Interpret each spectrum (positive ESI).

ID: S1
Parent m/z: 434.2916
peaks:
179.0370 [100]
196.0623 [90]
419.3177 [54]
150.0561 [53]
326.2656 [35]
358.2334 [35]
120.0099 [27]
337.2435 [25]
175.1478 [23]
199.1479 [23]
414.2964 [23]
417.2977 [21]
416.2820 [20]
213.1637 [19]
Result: Neutral losses: H2O to 416.2820. Elutes at 501 s.

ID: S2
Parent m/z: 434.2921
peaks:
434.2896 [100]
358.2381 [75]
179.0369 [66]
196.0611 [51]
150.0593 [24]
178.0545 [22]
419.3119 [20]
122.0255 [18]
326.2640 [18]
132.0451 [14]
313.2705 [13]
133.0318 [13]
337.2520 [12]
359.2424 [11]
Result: Tentatively CCCCCCCCCCCCCCCC(=O)NC(CSCC(O)CO)C(=O)O or a related isomer (C22H43NO5S, [M+H]+). Likely class: Carboxylic acids and derivatives. Elutes at 500 s.
Possible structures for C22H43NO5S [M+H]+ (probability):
CCCCCCCCCCCCCCCC(=O)NC(CSCC(O)CO)C(=O)O 56%
CCCCCCCCCCCCCCCC(=O)NC(CSC(CO)CO)C(=O)O 4%
something else 40%

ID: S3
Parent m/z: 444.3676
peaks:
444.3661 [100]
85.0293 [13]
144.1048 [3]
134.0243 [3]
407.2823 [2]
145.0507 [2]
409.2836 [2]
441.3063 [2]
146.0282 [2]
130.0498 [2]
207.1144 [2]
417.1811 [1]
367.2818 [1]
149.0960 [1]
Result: Composition C25H50NO5+; not identified further. This scan alone may not settle the call. Elutes at 479 s.

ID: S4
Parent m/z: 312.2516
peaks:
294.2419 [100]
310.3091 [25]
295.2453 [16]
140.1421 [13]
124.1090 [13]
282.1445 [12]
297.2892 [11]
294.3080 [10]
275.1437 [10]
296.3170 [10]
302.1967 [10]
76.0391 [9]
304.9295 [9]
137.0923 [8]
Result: Tentative composition C18H34NO3+. Elutes at 484 s.

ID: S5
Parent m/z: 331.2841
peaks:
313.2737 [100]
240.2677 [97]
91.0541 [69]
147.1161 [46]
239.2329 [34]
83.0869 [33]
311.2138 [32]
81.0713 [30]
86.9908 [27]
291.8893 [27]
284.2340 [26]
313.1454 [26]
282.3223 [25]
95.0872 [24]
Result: Tentative composition C19H39O4+. Much of the strong signal is not assigned to this ion. Elutes at 499 s.

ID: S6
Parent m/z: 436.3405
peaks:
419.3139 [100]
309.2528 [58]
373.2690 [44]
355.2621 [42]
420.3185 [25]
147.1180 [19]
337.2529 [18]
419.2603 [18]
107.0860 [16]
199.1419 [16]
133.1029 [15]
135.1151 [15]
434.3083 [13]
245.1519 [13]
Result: Composition C26H46NO4+; not identified further. This scan alone may not settle the call. Much of the strong signal is not assigned to this ion. Elutes at 494 s.

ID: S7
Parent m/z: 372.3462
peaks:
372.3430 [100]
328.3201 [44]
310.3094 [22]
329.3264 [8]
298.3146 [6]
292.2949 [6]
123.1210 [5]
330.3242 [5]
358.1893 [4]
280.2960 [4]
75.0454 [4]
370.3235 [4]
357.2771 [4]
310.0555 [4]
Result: Ranked ion formulas (unconfirmed): C22H46NO3+ (37% of fragment height). Elutes at 502 s.

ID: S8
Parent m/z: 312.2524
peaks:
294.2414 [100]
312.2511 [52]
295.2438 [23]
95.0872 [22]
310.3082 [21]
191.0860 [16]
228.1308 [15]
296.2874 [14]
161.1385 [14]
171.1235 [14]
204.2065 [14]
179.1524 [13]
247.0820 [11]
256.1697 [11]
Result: Composition C18H34NO3+; not identified further. Much of the strong signal is not assigned to this ion. Elutes at 489 s.

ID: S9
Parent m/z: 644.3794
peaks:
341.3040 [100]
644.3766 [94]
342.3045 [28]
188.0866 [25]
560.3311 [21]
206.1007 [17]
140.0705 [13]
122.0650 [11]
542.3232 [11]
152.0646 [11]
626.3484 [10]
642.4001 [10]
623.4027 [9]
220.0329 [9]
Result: No confident match or formula. Elutes at 492 s.

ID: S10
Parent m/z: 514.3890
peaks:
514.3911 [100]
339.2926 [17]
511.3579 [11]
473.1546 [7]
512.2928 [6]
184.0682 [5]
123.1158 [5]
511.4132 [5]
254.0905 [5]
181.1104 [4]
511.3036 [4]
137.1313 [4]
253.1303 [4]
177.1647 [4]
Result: Tentative composition C32H52NO4+. This scan alone may not settle the call. Elutes at 488 s.

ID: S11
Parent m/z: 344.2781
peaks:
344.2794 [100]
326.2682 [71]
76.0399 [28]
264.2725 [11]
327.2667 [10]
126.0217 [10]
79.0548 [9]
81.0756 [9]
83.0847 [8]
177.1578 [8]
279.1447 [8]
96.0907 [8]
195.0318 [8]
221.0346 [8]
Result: Composition C19H38NO4+; not identified further. Elutes at 502 s.

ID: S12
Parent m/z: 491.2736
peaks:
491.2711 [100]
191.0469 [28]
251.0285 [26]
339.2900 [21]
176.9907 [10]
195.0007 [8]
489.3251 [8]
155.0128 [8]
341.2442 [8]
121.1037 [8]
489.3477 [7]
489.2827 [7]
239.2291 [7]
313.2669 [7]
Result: Tentative composition C22H45NaO8P+. This scan alone may not settle the call. Elutes at 493 s.

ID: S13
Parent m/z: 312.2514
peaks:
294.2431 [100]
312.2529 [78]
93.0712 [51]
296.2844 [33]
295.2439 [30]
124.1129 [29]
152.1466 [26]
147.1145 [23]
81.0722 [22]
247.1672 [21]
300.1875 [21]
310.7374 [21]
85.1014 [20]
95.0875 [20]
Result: Composition C18H34NO3+; not identified further. Much of the strong signal is not assigned to this ion. Elutes at 483 s.

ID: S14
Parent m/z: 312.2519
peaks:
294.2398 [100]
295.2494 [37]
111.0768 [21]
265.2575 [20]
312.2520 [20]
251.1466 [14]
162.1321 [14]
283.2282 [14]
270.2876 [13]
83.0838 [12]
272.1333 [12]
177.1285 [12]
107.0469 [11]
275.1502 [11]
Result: Composition C18H34NO3+; not identified further. Elutes at 488 s.

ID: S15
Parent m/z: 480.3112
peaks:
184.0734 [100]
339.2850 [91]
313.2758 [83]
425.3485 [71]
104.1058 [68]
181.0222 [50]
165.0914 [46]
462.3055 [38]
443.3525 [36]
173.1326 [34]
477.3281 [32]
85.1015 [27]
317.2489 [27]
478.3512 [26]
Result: By mass alone: 173.1326 C13H17+, 104.1058 C5H14NO+, 85.1015 C6H13+. Elutes at 482 s.

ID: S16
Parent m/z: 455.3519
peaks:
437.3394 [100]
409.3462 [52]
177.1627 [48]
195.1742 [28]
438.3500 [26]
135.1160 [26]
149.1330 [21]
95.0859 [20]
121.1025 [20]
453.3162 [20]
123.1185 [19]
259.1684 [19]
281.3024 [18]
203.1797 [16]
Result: Tentatively Betulonic acid, C=C(C)C1CCC2(C(=O)O)CCC3(C)C(CCC4C5(C)CCC(=O)C(C)(C)C5CCC43C)C12 or a related isomer (C30H46O3, [M+H]+). Elutes at 497 s.
Possible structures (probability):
Betulonic acid, C=C(C)C1CCC2(C(=O)O)CCC3(C)C(CCC4C5(C)CCC(=O)C(C)(C)C5CCC43C)C12 as [M+H]+ 48%
3alpha-hydroxyolean-11,13(18)-dien-28-oic acid, CC1(C)CCC2(C(=O)O)CCC3(C)C(=C2C1)C=CC1C2(C)CCC(O)C(C)(C)C2CCC13C as [M+H]+ 18%
alphitolic acid, C=C(C)C1CCC2(C(=O)O)CCC3(C)C(CCC4C5(C)CC(O)C(O)C(C)(C)C5CCC43C)C12 as [M+H-H2O]+ 6%
3-Hydroxy-11-ursen-28,13-olide, CC1CCC23CCC4(C)C5(C)CCC6C(C)(C)C(O)CCC6(C)C5C=CC4(OC2=O)C3C1C as [M+H]+ 4%
something else 24%

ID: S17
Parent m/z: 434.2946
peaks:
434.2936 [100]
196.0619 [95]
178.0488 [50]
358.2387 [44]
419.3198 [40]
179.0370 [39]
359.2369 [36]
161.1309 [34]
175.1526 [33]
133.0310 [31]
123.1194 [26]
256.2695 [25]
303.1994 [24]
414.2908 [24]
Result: Tentative composition C22H44NO5S+. This scan alone may not settle the call. Elutes at 502 s.

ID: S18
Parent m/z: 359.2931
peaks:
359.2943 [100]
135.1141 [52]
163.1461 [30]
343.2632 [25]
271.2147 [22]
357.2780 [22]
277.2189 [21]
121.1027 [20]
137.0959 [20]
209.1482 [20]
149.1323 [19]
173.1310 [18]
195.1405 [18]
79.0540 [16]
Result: Tentative composition C24H39O2+. Elutes at 491 s.

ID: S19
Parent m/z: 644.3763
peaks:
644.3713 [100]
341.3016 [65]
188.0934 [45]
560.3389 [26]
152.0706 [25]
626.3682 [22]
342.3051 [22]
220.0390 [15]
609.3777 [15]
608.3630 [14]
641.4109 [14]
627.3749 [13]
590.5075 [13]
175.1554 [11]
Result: Tentative composition C29H59NO12P+. This scan alone may not settle the call. Elutes at 493 s.

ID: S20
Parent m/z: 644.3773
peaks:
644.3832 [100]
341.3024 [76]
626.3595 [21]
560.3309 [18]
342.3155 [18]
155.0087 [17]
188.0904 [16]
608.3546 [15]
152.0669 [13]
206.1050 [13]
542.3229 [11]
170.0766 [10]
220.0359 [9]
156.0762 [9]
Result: Neutral losses: 2 H2O to 608.3546. Elutes at 490 s.

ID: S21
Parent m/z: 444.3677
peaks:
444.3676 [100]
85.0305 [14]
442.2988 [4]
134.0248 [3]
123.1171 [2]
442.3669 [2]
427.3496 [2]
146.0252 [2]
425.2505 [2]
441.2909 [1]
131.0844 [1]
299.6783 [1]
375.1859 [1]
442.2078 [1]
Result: Composition C25H50NO5+; not identified further. This scan alone may not settle the call. Elutes at 482 s.

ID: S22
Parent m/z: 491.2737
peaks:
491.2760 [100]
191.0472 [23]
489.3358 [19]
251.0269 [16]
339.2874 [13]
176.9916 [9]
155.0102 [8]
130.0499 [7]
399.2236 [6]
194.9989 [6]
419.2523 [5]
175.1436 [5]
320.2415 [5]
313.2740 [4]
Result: Tentative composition C22H45NaO8P+. This scan alone may not settle the call. Elutes at 494 s.

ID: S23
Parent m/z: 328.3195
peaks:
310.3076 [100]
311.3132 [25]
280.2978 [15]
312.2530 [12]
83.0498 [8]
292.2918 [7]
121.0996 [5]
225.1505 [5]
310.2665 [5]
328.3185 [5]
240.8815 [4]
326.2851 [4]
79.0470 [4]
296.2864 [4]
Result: Ion C20H42NO2+, likely [M+H]+ of C20H41NO2; structure open. Elutes at 478 s.

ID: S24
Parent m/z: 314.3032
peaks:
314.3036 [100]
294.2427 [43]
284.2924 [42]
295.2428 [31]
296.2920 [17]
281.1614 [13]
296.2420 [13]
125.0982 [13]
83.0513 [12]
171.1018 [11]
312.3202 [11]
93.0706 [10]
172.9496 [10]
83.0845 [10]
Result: Tentative composition C19H40NO2+. Elutes at 480 s.

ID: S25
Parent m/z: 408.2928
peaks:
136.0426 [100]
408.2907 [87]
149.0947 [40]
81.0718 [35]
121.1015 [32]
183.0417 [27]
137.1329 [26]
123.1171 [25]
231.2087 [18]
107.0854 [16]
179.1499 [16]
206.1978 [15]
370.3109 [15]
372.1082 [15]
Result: Tentative composition C24H42NO2S+. This scan alone may not settle the call. Elutes at 499 s.

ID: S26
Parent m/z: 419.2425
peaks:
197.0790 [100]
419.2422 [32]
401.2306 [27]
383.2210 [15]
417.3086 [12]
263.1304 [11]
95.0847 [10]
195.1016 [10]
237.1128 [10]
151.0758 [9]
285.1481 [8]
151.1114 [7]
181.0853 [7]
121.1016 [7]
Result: Tentative composition C24H35O6+. Elutes at 487 s.

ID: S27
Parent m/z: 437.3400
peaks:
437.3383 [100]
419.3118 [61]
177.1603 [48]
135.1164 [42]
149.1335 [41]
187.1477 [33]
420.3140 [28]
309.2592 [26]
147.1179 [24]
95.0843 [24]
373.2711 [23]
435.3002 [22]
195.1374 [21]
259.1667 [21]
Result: Tentative composition C30H45O2+. Elutes at 497 s.

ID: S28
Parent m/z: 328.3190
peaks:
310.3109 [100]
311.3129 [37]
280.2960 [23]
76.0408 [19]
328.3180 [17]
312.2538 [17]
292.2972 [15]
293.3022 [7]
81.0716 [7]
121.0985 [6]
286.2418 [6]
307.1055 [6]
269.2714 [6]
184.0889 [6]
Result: Ion C20H42NO2+, likely [M+H]+ of C20H41NO2; structure open. Elutes at 479 s.
Possible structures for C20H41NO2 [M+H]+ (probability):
N,N-Dimethylsphingosine, CCCCCCCCCCCCCC=CC(O)C(CO)N(C)C 7%
2-(methylamino)nonadec-4-ene-1,3-diol, CCCCCCCCCCCCCCC=CC(O)C(CO)NC 3%
something else 90%

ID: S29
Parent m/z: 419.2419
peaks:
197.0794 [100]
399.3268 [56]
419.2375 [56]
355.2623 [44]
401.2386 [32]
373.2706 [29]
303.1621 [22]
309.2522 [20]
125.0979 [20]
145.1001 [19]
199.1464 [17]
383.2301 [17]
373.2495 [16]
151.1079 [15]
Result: By mass alone: 145.1001 C11H13+. Elutes at 491 s.

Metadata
Organism: Mus musculus
Acquired on: maXis
Study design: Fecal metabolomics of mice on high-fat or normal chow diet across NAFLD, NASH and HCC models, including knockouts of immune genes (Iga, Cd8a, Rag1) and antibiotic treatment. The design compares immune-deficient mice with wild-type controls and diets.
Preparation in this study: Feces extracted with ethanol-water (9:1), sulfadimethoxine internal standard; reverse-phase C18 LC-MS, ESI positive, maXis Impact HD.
Treatment: high-fat diet
Antibiotics: none
Method: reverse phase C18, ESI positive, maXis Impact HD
Time: 6 months
Extract: ethanol-water (9:1)
Strain: C57Bl/6
Health: T1d, NASH driven HCC
Material: feces
Study: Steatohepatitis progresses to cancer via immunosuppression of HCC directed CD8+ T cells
